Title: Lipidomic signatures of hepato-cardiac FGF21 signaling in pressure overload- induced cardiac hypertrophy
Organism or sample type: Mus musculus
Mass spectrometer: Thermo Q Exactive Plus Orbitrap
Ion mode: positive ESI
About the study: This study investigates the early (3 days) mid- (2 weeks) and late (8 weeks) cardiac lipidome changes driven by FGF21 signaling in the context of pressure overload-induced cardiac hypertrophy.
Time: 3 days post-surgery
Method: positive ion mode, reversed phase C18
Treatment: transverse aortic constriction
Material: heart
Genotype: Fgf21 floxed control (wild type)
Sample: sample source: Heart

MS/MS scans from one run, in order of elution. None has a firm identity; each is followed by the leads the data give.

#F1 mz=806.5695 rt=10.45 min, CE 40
665.5496(100), 355.3197(4), 354.2779(3), 184.0731(50) C5H15NO4P+, 145.1012(3), 143.0852(3), 131.0855(8) C10H11+, 129.0698(5) C10H9+, 124.9999(11) C2H6O4P+, 119.0856(6) C9H11+, 117.0701(9) C9H9+, 109.1015(5) C8H13+, 107.0858(4), 105.0702(10) C8H9+, 98.9845(3), 95.0860(13) C7H11+, 93.0703(11) C7H9+, 91.0547(25) C7H7+, 86.0970(14) C5H12N+, 85.1018(5) C6H13+, 83.0862(3), 81.0705(14) C6H9+, 79.0548(16) C6H7+, 71.0863(10) C5H11+, 69.0706(5) C5H9+, 67.0550(18) C5H7+, 60.0816(3), 57.0708(13) C4H9+
Assignment: Composition C46H81NO8P+; not identified further. (p = 0.99)

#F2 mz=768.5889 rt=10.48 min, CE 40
768.5855(24) precursor, 709.5149(38) C41H74O7P+, 627.5344(100) C41H71O4+, 563.5397(12) C37H71O3+, 341.3044(51) C21H41O3+, 311.2934(23) C20H39O2+, 184.0732(33) C5H15NO4P+, 146.9817(20), 133.1010(8) C10H13+, 125.0000(8) C2H6O4P+, 119.0858(14) C9H11+, 109.1015(8) C8H13+, 105.0703(22) C8H9+, 97.1016(16) C7H13+, 95.0860(29) C7H11+, 93.0703(14) C7H9+, 91.0547(35) C7H7+, 86.0970(42) C5H12N+, 85.1017(10) C6H13+, 83.0860(21) C6H11+, 81.0705(28) C6H9+, 79.0547(19) C6H7+, 71.0862(20) C5H11+, 71.0736(7), 69.0706(36) C5H9+, 67.0550(29) C5H7+, 57.0708(39) C4H9+, 55.0551(28) C4H7+
Assignment: Tentative composition C44H83NO7P+. This ion alone may not settle the call. (p = 0.80) The spectrum may be mixed.

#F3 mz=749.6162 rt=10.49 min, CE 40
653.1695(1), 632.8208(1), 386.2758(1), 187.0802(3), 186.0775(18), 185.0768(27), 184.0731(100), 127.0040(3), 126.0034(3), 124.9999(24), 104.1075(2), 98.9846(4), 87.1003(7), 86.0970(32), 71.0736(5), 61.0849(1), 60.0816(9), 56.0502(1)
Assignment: By mass alone: 86.0970 C5H12N+, 60.0816 C3H10N+. Formula candidates: C41H86N2O7P+, score 0.38. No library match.

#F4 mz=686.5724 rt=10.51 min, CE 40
373.7498(13), 341.3043(100) C21H41O3+, 340.0180(14), 311.2388(15) C22H31O+, 105.0705(13) C8H9+, 95.0859(21) C7H11+, 91.0546(26) C7H7+, 88.1128(14), 81.0702(19) C6H9+, 79.0550(16) C6H7+, 71.0862(16) C5H11+, 69.0706(26) C5H9+, 67.0551(30) C5H7+, 57.0707(30) C4H9+, 55.9946(12)
Assignment: Tentative composition C43H76NO5+.

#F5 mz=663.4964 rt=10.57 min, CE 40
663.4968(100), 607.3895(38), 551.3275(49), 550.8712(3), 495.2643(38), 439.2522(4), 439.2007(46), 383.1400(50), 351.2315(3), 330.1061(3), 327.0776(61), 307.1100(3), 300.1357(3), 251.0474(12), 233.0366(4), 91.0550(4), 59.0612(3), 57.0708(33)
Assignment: Composition C41H68NaO5+; not identified further. This ion alone may not settle the call. Much of the strong signal is not assigned to this ion.

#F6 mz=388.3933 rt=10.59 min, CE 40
388.3930(100) precursor, 371.2262(5), 311.3273(3), 296.3314(20) C20H42N+, 138.9979(3), 133.0859(9), 130.8670(3), 125.9077(3), 119.0857(31) C9H11+, 91.0547(78) C7H7+, 89.0600(11), 88.1126(17) C5H14N+, 65.0053(3), 60.0814(7) C3H10N+, 58.0660(35) C3H8N+
Assignment: Likely N-Benzyldimethylstearyl ammonium, CCCCCCCCCCCCCCCCCC[N+](C)(C)Cc1ccccc1 or a close isomer (C27H50N, [M]+). (p = 0.80).
Structure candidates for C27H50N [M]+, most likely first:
N-Benzyldimethylstearyl ammonium, CCCCCCCCCCCCCCCCCC[N+](C)(C)Cc1ccccc1, p=80%
hexadecyl-dimethyl-(1-phenylpropan-2-yl)azanium, CCCCCCCCCCCCCCCC[N+](C)(C)C(C)Cc1ccccc1, p=12%
none of these, p=8%

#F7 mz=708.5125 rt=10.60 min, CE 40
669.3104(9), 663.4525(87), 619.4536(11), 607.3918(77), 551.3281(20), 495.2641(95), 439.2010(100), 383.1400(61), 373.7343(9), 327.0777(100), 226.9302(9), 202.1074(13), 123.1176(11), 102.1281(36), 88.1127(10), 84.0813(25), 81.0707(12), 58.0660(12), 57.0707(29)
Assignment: By mass alone: 123.1176 C9H15+, 102.1281 C6H16N+, 88.1127 C5H14N+, 84.0813 C5H10N+, 81.0707 C6H9+, 58.0660 C3H8N+, 57.0707 C4H9+. Commonly read as 84.0813 (lysine or pipecolate immonium), though other structures fit. No formula scored well. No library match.

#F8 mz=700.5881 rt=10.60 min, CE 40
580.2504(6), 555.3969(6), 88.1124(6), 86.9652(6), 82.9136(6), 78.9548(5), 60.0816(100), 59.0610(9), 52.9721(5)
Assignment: By mass alone: 88.1124 C5H14N+, 60.0816 C3H10N+, 59.0610 C2H7N2+. No formula scored well. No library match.
